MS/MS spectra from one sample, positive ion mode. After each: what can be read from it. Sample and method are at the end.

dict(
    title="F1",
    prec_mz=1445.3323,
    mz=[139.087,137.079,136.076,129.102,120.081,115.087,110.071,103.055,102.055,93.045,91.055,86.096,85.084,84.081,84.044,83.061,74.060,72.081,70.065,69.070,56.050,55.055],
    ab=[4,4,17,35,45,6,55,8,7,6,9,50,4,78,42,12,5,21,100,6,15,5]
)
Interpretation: Small ions: 136.076 C8H10NO+, 129.102 C6H13N2O+, 120.081 C8H10N+, 115.087 C5H11N2O+, 110.071 C5H8N3+, 103.055 C8H7+, 102.055 C4H8NO2+, 93.045 C5H5N2+, 91.055 C7H7+, 86.096 C5H12N+, 84.081 C5H10N+, 84.044 C4H6NO+, 83.061 C4H7N2+, 72.081 C4H10N+, 70.065 C4H8N+, 69.070 C5H9+, 56.050 C3H6N+, 55.055 C4H7+. No formula scored well. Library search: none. Observed at 304 s.

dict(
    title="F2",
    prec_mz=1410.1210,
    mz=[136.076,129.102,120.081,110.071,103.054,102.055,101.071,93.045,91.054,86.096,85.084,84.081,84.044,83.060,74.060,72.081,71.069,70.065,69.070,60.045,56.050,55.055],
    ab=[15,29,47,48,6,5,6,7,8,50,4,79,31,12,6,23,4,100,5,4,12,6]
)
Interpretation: Small ions: 136.076 C8H10NO+, 129.102 C6H13N2O+, 120.081 C8H10N+, 110.071 C5H8N3+, 103.054 C8H7+, 102.055 C4H8NO2+, 101.071 C4H9N2O+, 93.045 C5H5N2+, 91.054 C7H7+, 86.096 C5H12N+, 84.081 C5H10N+, 84.044 C4H6NO+, 83.060 C4H7N2+, 74.060 C3H8NO+, 72.081 C4H10N+, 70.065 C4H8N+, 56.050 C3H6N+, 55.055 C4H7+. No formula scored well. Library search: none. Observed at 304 s.

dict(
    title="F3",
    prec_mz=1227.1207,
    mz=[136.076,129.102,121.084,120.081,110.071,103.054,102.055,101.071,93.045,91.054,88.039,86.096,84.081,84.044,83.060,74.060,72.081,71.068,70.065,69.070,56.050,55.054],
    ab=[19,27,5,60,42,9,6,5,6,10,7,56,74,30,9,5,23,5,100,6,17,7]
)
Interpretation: Small ions: 136.076 C8H10NO+, 129.102 C6H13N2O+, 120.081 C8H10N+, 110.071 C5H8N3+, 103.054 C8H7+, 102.055 C4H8NO2+, 101.071 C4H9N2O+, 93.045 C5H5N2+, 91.054 C7H7+, 88.039 C3H6NO2+, 86.096 C5H12N+, 84.081 C5H10N+, 84.044 C4H6NO+, 83.060 C4H7N2+, 72.081 C4H10N+, 70.065 C4H8N+, 69.070 C5H9+, 56.050 C3H6N+, 55.054 C4H7+. No formula scored well. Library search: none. Observed at 305 s.

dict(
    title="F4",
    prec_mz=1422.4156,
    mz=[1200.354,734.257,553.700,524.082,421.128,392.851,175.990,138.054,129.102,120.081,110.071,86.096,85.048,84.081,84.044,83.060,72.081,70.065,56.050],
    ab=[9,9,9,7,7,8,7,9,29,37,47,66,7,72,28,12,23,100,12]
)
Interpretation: Small ions: 129.102 C6H13N2O+, 120.081 C8H10N+, 110.071 C5H8N3+, 86.096 C5H12N+, 84.081 C5H10N+, 84.044 C4H6NO+, 83.060 C4H7N2+, 72.081 C4H10N+, 70.065 C4H8N+, 56.050 C3H6N+. No formula scored well. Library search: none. Observed at 306 s.

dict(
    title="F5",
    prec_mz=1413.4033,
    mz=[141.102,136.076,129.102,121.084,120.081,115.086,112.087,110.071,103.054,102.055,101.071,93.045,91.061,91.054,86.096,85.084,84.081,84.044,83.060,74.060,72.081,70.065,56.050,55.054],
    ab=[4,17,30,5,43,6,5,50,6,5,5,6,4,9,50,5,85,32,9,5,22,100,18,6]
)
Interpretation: Small ions: 136.076 C8H10NO+, 129.102 C6H13N2O+, 120.081 C8H10N+, 115.086 C5H11N2O+, 110.071 C5H8N3+, 103.054 C8H7+, 93.045 C5H5N2+, 91.054 C7H7+, 86.096 C5H12N+, 84.081 C5H10N+, 84.044 C4H6NO+, 83.060 C4H7N2+, 74.060 C3H8NO+, 72.081 C4H10N+, 70.065 C4H8N+, 56.050 C3H6N+, 55.054 C4H7+. No formula scored well. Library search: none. Observed at 306 s.

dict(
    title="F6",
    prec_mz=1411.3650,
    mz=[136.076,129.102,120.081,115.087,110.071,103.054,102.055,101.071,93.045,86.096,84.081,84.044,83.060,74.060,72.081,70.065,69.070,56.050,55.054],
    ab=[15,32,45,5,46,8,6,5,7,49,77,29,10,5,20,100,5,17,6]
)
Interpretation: Small ions: 136.076 C8H10NO+, 129.102 C6H13N2O+, 120.081 C8H10N+, 115.087 C5H11N2O+, 110.071 C5H8N3+, 103.054 C8H7+, 102.055 C4H8NO2+, 93.045 C5H5N2+, 86.096 C5H12N+, 84.081 C5H10N+, 84.044 C4H6NO+, 83.060 C4H7N2+, 74.060 C3H8NO+, 72.081 C4H10N+, 70.065 C4H8N+, 56.050 C3H6N+, 55.054 C4H7+. No formula scored well. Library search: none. Observed at 307 s.

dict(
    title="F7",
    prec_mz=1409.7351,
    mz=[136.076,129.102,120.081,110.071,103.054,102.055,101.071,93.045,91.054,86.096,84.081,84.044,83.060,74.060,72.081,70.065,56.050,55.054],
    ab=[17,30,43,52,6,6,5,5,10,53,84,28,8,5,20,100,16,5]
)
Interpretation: Small ions: 136.076 C8H10NO+, 129.102 C6H13N2O+, 120.081 C8H10N+, 110.071 C5H8N3+, 103.054 C8H7+, 102.055 C4H8NO2+, 93.045 C5H5N2+, 91.054 C7H7+, 86.096 C5H12N+, 84.081 C5H10N+, 84.044 C4H6NO+, 83.060 C4H7N2+, 72.081 C4H10N+, 70.065 C4H8N+, 56.050 C3H6N+. No formula scored well. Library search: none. Observed at 307 s.

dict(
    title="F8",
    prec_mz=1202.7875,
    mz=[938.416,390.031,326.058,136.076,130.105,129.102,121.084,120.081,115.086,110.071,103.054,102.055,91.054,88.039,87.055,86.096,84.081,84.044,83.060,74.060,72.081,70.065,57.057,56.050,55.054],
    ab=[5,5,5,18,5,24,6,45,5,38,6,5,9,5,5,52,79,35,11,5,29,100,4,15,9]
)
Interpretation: Small ions: 136.076 C8H10NO+, 129.102 C6H13N2O+, 120.081 C8H10N+, 115.086 C5H11N2O+, 110.071 C5H8N3+, 103.054 C8H7+, 91.054 C7H7+, 87.055 C3H7N2O+, 86.096 C5H12N+, 84.081 C5H10N+, 84.044 C4H6NO+, 83.060 C4H7N2+, 72.081 C4H10N+, 70.065 C4H8N+, 56.050 C3H6N+, 55.054 C4H7+. No formula scored well. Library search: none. Observed at 307 s.

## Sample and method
Organism or sample type: Mus musculus
Instrument: Q Exactive
Preparation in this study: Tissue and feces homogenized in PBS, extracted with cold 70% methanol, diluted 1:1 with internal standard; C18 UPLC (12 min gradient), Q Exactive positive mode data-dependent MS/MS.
Extract: 70% methanol
Material: blood serum
Data set: BAAT knockout mouse metabolome
